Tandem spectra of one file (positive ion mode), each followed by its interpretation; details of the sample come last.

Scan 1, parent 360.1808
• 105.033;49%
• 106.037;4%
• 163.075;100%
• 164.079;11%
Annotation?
Fragment formulas: 163.075 C10H11O2+, 105.033 C7H5O+. Tentatively Di(propylene glycol) dibenzoate, CC(COCC(C)OC(=O)c1ccccc1)OC(=O)c1ccccc1 (C20H22O5, [M+NH4]+). Likely class: Benzene and substituted derivatives. Estimated probability 0.63. tR 4.1 min.
Chance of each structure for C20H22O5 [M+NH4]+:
- 63% Di(propylene glycol) dibenzoate, CC(COCC(C)OC(=O)c1ccccc1)OC(=O)c1ccccc1
- 14% 2-(2-benzoyloxypropoxy)propyl benzoate, CC(COC(=O)c1ccccc1)OCC(C)OC(=O)c1ccccc1
- 6% 2-(1-benzoyloxypropan-2-yloxy)propyl benzoate, CC(COC(=O)c1ccccc1)OC(C)COC(=O)c1ccccc1
- 4% 3-(3-benzoyloxypropoxy)propyl benzoate, O=C(OCCCOCCCOC(=O)c1ccccc1)c1ccccc1
- 13% none of these

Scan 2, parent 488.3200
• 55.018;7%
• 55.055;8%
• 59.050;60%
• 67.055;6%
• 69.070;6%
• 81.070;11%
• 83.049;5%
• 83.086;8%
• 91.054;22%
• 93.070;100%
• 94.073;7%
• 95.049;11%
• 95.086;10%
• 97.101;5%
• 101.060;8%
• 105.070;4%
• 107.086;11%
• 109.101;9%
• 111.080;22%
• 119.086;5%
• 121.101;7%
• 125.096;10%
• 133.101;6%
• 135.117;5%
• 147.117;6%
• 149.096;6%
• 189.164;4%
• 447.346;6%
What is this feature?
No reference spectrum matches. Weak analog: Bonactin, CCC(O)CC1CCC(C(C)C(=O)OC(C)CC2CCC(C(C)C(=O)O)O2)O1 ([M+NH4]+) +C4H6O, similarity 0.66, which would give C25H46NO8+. Ranked ion formulas (unconfirmed): C25H46NO8+ (96% of fragment height). Small ions: 93.070 C7H9+, 91.054 C7H7+, 59.050 C3H7O+. tR 4.1 min.

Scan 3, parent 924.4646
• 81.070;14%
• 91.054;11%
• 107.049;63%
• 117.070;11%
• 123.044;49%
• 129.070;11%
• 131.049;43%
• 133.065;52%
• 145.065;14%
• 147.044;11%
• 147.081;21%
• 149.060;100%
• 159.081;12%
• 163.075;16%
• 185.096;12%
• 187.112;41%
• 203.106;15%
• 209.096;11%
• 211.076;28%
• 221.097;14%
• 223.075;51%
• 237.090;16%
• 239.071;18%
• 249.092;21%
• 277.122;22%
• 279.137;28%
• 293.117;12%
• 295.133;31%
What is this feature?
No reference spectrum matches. Formula: undetermined. Small ions: 129.070 C10H9+, 91.054 C7H7+, 81.070 C6H9+. tR 4.1 min.

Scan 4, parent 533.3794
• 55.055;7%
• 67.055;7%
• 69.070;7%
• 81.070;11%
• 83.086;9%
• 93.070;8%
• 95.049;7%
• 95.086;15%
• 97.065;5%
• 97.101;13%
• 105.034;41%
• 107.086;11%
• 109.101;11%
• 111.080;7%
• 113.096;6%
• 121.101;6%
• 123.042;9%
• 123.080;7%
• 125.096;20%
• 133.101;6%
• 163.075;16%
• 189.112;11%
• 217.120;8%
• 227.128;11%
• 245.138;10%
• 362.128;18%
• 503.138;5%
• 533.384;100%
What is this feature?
Ion formula probably C32H53O6+. This scan alone may not settle the call. Estimated probability 0.52. tR 4.1 min.

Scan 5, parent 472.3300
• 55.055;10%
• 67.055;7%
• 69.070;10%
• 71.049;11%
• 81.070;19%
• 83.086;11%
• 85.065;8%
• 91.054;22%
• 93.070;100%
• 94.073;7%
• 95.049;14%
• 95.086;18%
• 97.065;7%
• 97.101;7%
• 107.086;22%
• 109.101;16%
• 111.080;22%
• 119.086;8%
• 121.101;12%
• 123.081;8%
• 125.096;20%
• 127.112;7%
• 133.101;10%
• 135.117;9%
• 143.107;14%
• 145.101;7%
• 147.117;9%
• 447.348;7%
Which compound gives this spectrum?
Fragments: 93.070 C7H9+, 91.054 C7H7+. Ion formula probably C25H46NO7+. Estimated probability 0.62. tR 4.1 min.

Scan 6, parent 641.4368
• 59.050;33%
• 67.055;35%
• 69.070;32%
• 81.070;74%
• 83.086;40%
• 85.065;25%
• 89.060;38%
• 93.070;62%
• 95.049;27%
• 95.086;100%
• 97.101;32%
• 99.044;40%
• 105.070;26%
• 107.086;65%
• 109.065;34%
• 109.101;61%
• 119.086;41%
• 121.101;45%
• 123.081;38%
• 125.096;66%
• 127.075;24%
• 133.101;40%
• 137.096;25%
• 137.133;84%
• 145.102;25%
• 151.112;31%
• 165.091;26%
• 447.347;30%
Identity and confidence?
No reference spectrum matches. Formula: undetermined. Small ions: 137.133 C10H17+, 95.086 C7H11+, 81.070 C6H9+. tR 4.1 min.

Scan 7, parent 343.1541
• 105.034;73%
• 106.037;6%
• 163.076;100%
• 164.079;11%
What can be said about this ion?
Assigned ions: 163.076 C10H11O2+, 105.034 C7H5O+. Tentatively Di(propylene glycol) dibenzoate, CC(COCC(C)OC(=O)c1ccccc1)OC(=O)c1ccccc1 (C20H22O5, [M+H]+). Likely class: Benzene and substituted derivatives. Estimated probability 0.61. tR 4.1 min.
Chance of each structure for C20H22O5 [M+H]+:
- 61% Di(propylene glycol) dibenzoate, CC(COCC(C)OC(=O)c1ccccc1)OC(=O)c1ccccc1
- 11% 2-(2-benzoyloxypropoxy)propyl benzoate, CC(COC(=O)c1ccccc1)OCC(C)OC(=O)c1ccccc1
- 10% 3-(3-benzoyloxypropoxy)propyl benzoate, O=C(OCCCOCCCOC(=O)c1ccccc1)c1ccccc1
- 9% 2-(1-benzoyloxypropan-2-yloxy)propyl benzoate, CC(COC(=O)c1ccccc1)OC(C)COC(=O)c1ccccc1
- 9% none of these

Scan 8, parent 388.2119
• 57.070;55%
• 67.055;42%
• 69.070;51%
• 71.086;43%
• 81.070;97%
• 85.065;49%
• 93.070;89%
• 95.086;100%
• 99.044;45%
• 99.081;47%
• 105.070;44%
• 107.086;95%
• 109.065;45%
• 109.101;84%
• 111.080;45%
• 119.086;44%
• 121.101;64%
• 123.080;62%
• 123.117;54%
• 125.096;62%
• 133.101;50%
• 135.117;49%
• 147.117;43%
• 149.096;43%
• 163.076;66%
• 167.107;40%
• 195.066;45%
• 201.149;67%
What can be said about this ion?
Peaks explained: 107.086 C8H11+, 95.086 C7H11+, 93.070 C7H9+, 81.070 C6H9+. Ion formula probably C22H30NO5+. Estimated probability 0.60. tR 4.2 min.

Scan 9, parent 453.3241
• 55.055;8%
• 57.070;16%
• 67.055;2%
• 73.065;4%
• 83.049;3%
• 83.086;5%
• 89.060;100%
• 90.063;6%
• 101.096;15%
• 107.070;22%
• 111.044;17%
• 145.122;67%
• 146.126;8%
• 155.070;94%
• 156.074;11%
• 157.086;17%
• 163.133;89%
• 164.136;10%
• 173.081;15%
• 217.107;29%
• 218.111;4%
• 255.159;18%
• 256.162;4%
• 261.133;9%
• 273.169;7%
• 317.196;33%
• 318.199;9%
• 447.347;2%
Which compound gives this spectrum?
Tentatively Bis[2-(2-butoxyethoxy)ethyl] hexandioate, CCCCOCCOCCOC(=O)CCCCC(=O)OCCOCCOCCCC (C22H42O8, [M+NH4]+). The selected precursor is its M+1 isotope peak. Estimated probability 0.65. tR 4.2 min.

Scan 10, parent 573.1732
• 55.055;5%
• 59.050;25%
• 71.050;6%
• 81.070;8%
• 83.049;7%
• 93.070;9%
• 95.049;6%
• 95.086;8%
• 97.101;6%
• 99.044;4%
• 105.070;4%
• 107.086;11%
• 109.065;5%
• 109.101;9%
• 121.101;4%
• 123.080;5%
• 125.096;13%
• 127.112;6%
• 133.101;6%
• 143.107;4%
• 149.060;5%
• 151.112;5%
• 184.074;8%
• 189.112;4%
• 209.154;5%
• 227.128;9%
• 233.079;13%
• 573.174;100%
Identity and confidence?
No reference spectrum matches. Formula: undetermined. Small ions: 107.086 C8H11+, 93.070 C7H9+, 59.050 C3H7O+. tR 4.2 min.

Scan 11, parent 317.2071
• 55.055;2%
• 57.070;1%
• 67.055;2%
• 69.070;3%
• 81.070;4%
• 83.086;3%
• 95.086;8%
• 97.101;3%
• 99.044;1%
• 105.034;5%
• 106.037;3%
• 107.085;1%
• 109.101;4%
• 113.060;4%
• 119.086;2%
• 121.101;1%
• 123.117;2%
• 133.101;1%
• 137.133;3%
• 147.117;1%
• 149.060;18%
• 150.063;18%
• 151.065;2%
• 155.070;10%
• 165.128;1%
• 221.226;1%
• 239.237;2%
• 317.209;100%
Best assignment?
Ion formula probably C18H30NaO3+. Another ion of the same compound would help confirm this. Estimated probability 0.59. tR 4.2 min.

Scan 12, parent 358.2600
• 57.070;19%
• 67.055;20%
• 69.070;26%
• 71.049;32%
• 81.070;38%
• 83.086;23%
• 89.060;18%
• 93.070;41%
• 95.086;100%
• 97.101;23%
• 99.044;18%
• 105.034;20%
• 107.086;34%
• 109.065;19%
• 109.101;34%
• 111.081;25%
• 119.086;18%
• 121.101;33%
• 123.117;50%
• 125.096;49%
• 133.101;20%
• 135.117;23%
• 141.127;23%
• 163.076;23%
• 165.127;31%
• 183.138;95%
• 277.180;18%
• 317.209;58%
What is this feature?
Main product ions: 183.138 C11H19O2+, 123.117 C9H15+, 95.086 C7H11+, 93.070 C7H9+. Ion formula probably C19H36NO5+. Estimated probability 0.85. tR 4.2 min.

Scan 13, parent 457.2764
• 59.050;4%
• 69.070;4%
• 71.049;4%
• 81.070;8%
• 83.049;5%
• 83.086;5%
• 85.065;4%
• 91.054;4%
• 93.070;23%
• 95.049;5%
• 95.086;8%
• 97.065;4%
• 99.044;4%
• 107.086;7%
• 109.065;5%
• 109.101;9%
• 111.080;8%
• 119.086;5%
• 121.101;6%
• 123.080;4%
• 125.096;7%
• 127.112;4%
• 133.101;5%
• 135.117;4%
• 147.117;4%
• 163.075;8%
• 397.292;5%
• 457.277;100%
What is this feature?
[M+Na]+ of C22H42O8; a weak lead is Bis[2-(2-butoxyethoxy)ethyl] hexandioate, CCCCOCCOCCOC(=O)CCCCC(=O)OCCOCCOCCCC or something close to it. Another ion of the same compound would help confirm this. Estimated probability 0.70. tR 4.2 min.

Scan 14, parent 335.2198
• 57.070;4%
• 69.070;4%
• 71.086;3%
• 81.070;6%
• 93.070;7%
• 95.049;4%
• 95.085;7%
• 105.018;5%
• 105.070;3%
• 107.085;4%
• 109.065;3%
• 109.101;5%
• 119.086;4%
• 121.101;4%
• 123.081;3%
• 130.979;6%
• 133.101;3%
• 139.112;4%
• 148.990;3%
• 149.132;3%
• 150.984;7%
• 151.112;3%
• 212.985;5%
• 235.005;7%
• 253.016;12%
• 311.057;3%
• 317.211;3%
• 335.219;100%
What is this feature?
Fragments: 95.085 C7H11+, 93.070 C7H9+. C18H32NaO4+; most likely C18H32O4 as [M+Na]+. No structure assigned. Estimated probability 0.86. tR 4.2 min.

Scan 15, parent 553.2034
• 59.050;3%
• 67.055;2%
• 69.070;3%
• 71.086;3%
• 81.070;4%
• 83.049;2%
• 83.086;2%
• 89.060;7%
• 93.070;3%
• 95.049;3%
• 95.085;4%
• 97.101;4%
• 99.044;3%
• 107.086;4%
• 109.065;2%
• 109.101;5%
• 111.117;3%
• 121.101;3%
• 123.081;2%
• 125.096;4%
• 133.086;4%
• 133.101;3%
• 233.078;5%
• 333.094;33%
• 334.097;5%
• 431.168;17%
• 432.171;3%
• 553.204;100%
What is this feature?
Ion formula probably C28H34NaO10+. This scan alone may not settle the call. Estimated probability 0.70. tR 4.2 min.

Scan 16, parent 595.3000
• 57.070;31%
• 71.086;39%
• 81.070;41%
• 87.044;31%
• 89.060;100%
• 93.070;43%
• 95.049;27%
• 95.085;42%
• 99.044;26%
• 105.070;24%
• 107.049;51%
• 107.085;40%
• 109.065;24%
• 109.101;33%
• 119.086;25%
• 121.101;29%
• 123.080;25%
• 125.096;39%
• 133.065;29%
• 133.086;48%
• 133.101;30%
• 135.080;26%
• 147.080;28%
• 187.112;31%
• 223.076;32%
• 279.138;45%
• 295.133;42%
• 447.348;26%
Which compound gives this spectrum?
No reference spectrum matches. Formula: undetermined. Small ions: 95.085 C7H11+, 93.070 C7H9+, 89.060 C4H9O2+. tR 4.2 min.

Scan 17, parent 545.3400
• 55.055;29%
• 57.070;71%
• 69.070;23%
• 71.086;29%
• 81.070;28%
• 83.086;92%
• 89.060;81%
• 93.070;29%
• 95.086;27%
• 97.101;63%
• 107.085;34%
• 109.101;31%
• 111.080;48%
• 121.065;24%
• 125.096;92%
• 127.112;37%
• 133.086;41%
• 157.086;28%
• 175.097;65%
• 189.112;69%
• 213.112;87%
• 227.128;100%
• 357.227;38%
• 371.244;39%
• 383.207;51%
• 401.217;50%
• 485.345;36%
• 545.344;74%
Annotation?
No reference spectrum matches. Formula: undetermined. Small ions: 89.060 C4H9O2+, 83.086 C6H11+, 57.070 C4H9+. tR 4.2 min.

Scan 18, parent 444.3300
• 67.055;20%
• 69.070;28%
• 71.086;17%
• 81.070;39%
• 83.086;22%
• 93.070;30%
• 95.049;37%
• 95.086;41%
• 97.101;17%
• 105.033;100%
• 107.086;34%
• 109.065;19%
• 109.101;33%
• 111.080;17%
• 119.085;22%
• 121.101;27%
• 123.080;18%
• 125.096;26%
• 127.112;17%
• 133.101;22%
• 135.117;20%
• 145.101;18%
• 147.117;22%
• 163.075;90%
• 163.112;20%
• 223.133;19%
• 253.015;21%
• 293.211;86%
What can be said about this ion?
Tentatively CC(C)(C)CC(C)(C)c1ccc(OCCOCCOCCOCCOCCO)cc1 (C24H42O6, [M+NH4]+). This scan alone may not settle the call. Estimated probability 0.57. tR 4.2 min.
Chance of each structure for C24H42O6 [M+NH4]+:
- 57% CC(C)(C)CC(C)(C)c1ccc(OCCOCCOCCOCCOCCO)cc1
- 43% none of these

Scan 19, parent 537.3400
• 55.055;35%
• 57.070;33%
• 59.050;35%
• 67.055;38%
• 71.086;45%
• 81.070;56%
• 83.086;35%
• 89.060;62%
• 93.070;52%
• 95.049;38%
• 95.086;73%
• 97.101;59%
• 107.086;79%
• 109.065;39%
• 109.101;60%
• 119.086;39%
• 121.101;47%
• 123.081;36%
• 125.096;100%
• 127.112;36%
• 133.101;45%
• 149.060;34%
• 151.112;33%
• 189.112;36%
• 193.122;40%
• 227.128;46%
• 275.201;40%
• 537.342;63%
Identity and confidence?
Ion formula probably C30H49O8+. This scan alone may not settle the call. Estimated probability 0.83. tR 4.2 min.

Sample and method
Source: Homo sapiens
Instrument: Q Exactive
Method: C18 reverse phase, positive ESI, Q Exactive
Extract: ethanol-water (9:1)
Material: oral cavity swab
Time: day 8
